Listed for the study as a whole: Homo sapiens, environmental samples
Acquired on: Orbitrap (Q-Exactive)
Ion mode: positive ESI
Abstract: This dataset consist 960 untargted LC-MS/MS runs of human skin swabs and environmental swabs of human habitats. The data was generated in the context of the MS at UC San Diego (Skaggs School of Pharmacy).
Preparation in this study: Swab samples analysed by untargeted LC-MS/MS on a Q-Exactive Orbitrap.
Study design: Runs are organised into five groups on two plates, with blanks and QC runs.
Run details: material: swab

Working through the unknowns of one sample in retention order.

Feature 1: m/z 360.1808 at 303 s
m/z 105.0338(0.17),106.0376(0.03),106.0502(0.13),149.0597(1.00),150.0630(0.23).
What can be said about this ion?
Ion formula probably C20H26NO5+. Estimated probability 0.53.
Peaks: 105.0338 = C7H5O+; 106.0502 = C3H8NO3+; 149.0597 = C9H9O2+

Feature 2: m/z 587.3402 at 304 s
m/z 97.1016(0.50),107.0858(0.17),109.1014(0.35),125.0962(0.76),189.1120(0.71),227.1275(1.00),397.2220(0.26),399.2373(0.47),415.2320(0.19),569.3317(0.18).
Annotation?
Ion formula probably C30H51O11+.
Peaks: 97.1016 = C7H13+; 107.0858 = C8H11+; 109.1014 = C8H13+; 125.0962 = C8H13O+; 189.1120 = C9H17O4+; 227.1275 = C12H19O4+; 397.2220 = C21H33O7+ loss of C9H18O4; 399.2373 = C21H35O7+ loss of C9H16O4; 415.2320 = C21H35O8+ loss of C9H16O3; 569.3317 = C30H49O10+ loss of H2O

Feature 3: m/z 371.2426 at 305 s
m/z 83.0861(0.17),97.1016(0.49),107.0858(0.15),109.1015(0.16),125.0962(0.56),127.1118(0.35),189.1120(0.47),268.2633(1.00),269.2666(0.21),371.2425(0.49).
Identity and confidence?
Likely formula C20H34O6 ([M+H]+, ion C20H35O6+). Estimated probability 0.82.
Peaks: 83.0861 = C6H11+; 97.1016 = C7H13+; 107.0858 = C8H11+; 109.1015 = C8H13+; 125.0962 = C8H13O+; 127.1118 = C8H15O+; 189.1120 = C9H17O4+ loss of C11H18O2; 371.2425 = precursor

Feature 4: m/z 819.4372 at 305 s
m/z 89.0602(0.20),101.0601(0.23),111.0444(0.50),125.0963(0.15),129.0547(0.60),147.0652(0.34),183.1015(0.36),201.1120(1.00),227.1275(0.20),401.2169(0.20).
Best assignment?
Ion formula probably C40H67O17+. Another ion of the same compound would help confirm this. Estimated probability 0.59.
Peaks: 89.0602 = C4H9O2+; 101.0601 = C5H9O2+; 111.0444 = C6H7O2+; 125.0963 = C8H13O+; 129.0547 = C6H9O3+; 147.0652 = C6H11O4+; 183.1015 = C10H15O3+; 201.1120 = C10H17O4+; 227.1275 = C12H19O4+; 401.2169 = C20H33O8+

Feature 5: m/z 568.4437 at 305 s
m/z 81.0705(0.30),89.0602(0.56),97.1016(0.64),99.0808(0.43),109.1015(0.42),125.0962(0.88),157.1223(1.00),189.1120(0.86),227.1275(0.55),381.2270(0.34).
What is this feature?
Ion formula probably C29H62NO9+. The call may need more than this one scan. Estimated probability 0.56.
Peaks: 81.0705 = C6H9+; 89.0602 = C4H9O2+; 97.1016 = C7H13+; 99.0808 = C6H11O+; 109.1015 = C8H13+; 125.0962 = C8H13O+; 157.1223 = C9H17O2+; 189.1120 = C9H17O4+; 227.1275 = C12H19O4+
Candidates for C29H58O9 [M+NH4]+, with the chance of each: CCCCCCCCCCCCCOCCOCCOCCOCCOCCOCCOCCC(=O)OC, p=0.06; CCCCCCCCCCCCOCCOCCOCCOCCOCCOCCOCCC(=O)OCC, p=0.05; none of these, p=0.89

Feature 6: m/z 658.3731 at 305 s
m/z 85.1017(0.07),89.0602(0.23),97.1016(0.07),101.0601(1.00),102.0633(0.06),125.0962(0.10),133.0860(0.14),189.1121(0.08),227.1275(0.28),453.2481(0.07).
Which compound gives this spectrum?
By mass alone: 133.0860 C6H13O3+, 125.0962 C8H13O+, 101.0601 C5H9O2+, 97.1016 C7H13+, 89.0602 C4H9O2+, 85.1017 C6H13+. Possible markers: 89.0602 (polyethylene glycol unit). No formula scored well. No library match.

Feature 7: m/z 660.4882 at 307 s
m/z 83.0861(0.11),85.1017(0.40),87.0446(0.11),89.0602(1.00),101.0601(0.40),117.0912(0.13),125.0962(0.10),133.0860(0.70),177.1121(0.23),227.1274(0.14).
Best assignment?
[M+NH4]+ of C32H66O12; a weak lead is CCCCCCCCCCOCCOCCOCCOCCOCCOCCOCCOCCOCCOCCOCCO or something close to it. Likely class: Organooxygen compounds. Estimated probability 0.52.
Peaks: 83.0861 = C6H11+; 85.1017 = C6H13+; 87.0446 = C4H7O2+; 89.0602 = C4H9O2+; 101.0601 = C5H9O2+; 117.0912 = C6H13O2+; 125.0962 = C8H13O+; 133.0860 = C6H13O3+; 177.1121 = C8H17O4+; 227.1274 = C12H19O4+
Candidates for C32H66O12 [M+NH4]+, with the chance of each: CCCCCCCCCCOCCOCCOCCOCCOCCOCCOCCOCCOCCOCCOCCO, p=0.37; none of these, p=0.63

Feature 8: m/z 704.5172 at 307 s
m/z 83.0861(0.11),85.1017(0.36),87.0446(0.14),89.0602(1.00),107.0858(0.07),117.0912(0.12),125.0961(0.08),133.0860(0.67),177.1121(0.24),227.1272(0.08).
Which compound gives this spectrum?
Likely formula C34H70O13 ([M+NH4]+, ion C34H74NO13+). This scan alone may not settle the call. Estimated probability 0.77.
Peaks: 83.0861 = C6H11+; 85.1017 = C6H13+; 87.0446 = C4H7O2+; 89.0602 = C4H9O2+; 107.0858 = C8H11+; 117.0912 = C6H13O2+; 125.0961 = C8H13O+; 133.0860 = C6H13O3+; 177.1121 = C8H17O4+; 227.1272 = C12H19O4+
Candidates for C34H70O13 [M+NH4]+, with the chance of each: CCCCCCCCCCOCCOCCOCCOCCOCCOCCOCCOCCOCCOCCOCCOCCO, p=0.38; none of these, p=0.62

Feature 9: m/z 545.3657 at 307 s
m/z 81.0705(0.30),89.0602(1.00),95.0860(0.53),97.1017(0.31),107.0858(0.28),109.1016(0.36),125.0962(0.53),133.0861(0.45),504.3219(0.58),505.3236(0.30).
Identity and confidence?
Likely formula C27H54O9 ([M+Na]+, ion C27H54NaO9+). Likely class: Organooxygen compounds. Another ion of the same compound would help confirm this. Estimated probability 0.89.
Peaks: 81.0705 = C6H9+; 89.0602 = C4H9O2+; 95.0860 = C7H11+; 97.1017 = C7H13+; 107.0858 = C8H11+; 109.1016 = C8H13+; 125.0962 = C8H13O+; 133.0861 = C6H13O3+

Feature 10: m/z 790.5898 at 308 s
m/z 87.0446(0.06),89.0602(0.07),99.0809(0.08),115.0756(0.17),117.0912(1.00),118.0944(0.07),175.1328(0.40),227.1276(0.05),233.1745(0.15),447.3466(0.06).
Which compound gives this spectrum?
[M+NH4]+ of C39H80O14, probably CC(O)COC(C)COC(C)COC(C)COC(C)COC(C)COC(C)COC(C)COC(C)COC(C)COC(C)COC(C)COC(C)CO. Likely class: Organooxygen compounds. Estimated probability 0.74.
Peaks: 87.0446 = C4H7O2+; 89.0602 = C4H9O2+ (*COC(C)CO); 99.0809 = C6H11O+; 115.0756 = C6H11O2+; 117.0912 = C6H13O2+; 175.1328 = C9H19O3+; 227.1276 = C12H19O4+; 233.1745 = C12H25O4+
Candidates for C39H80O14 [M+NH4]+, with the chance of each: CC(O)COC(C)COC(C)COC(C)COC(C)COC(C)COC(C)COC(C)COC(C)COC(C)COC(C)COC(C)COC(C)CO, p=0.74; none of these, p=0.26

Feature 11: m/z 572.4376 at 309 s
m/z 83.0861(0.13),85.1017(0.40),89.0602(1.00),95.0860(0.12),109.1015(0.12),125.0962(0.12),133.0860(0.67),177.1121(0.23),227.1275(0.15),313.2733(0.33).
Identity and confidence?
[M+NH4]+ of C28H58O10; a weak lead is CCCCCCCCCCOCCOCCOCCOCCOCCOCCOCCOCCOCCO or something close to it. Likely class: Organooxygen compounds. Estimated probability 0.52.
Peaks: 83.0861 = C6H11+; 85.1017 = C6H13+; 89.0602 = C4H9O2+; 95.0860 = C7H11+; 109.1015 = C8H13+; 125.0962 = C8H13O+; 133.0860 = C6H13O3+; 177.1121 = C8H17O4+; 227.1275 = C12H19O4+; 313.2733 = C19H37O3+
Candidates for C28H58O10 [M+NH4]+, with the chance of each: CCCCCCCCCCOCCOCCOCCOCCOCCOCCOCCOCCOCCO, p=0.52; CC(C)CCCCCCCOCCOCCOCCOCCOCCOCCOCCOCCOCCO, p=0.03; none of these, p=0.45

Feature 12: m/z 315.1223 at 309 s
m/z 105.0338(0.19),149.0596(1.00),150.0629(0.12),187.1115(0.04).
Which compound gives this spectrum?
Likely Diethylene glycol dibenzoate, O=C(OCCOCCOC(=O)c1ccccc1)c1ccccc1 or a close isomer (C18H18O5, [M+H]+). Estimated probability 0.89.
Peaks: 105.0338 = C7H5O+; 149.0596 = C9H9O2+ loss of C9H10O3
Candidates for C18H18O5 [M+H]+, with the chance of each: Diethylene glycol dibenzoate, O=C(OCCOCCOC(=O)c1ccccc1)c1ccccc1, p=0.42; none of these, p=0.58

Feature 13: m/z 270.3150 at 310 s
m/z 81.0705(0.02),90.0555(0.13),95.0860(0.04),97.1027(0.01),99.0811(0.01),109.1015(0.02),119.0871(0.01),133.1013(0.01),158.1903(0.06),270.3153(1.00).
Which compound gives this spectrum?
Ion formula C18H40N+; adduct and structure open. This scan alone may not settle the call.

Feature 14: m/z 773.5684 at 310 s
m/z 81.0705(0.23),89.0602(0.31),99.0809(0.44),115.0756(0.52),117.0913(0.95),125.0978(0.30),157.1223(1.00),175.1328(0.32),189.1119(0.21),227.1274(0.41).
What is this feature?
By mass alone: 157.1223 C9H17O2+, 117.0913 C6H13O2+, 115.0756 C6H11O2+, 99.0809 C6H11O+, 89.0602 C4H9O2+, 81.0705 C6H9+. Possible markers: 89.0602 (polyethylene glycol unit). No formula scored well. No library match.

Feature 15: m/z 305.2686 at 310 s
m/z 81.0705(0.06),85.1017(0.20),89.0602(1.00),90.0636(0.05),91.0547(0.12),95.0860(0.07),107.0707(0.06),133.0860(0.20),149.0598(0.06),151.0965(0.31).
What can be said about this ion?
[M+H]+ of C17H36O4; a weak lead is 2-[2-(2-undecoxyethoxy)ethoxy]ethanol, CCCCCCCCCCCOCCOCCOCCO or something close to it. Likely class: Organooxygen compounds. Estimated probability 0.68.
Peaks: 81.0705 = C6H9+; 85.1017 = C6H13+; 91.0547 = C7H7+; 95.0860 = C7H11+; 107.0707 = C4H11O3+ loss of C13H26O; 151.0965 = C6H15O4+ loss of C11H22
Candidates for C17H36O4 [M+H]+, with the chance of each: 2-[2-(2-undecoxyethoxy)ethoxy]ethanol, CCCCCCCCCCCOCCOCCOCCO, p=0.68; 2-[2-[2-(8-methyldecoxy)ethoxy]ethoxy]ethanol, CCC(C)CCCCCCCOCCOCCOCCO, p=0.03; none of these, p=0.29
